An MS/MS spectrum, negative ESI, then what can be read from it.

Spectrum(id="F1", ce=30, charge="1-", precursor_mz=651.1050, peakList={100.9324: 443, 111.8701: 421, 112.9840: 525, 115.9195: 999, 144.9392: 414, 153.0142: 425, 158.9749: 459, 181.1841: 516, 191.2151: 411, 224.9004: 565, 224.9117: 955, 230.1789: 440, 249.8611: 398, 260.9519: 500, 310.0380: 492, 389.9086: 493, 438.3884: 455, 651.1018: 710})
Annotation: Reads as inorganic or metal-containing ion. RT = 4.3 min

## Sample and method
Acquired on: Thermo Q Exactive HF-X Orbitrap
Study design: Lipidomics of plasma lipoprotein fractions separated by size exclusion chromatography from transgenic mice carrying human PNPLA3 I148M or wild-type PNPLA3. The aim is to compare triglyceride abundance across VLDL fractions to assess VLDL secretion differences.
Run type: pooled QC
Method: reversed phase C30, polarity switching
Sample: material: Blood (plasma); sec fraction: QC Pool; chromatography: Reversed phase; Thermo Accucore C30 (150 x 2.1 mm, 2.6 µm)
Data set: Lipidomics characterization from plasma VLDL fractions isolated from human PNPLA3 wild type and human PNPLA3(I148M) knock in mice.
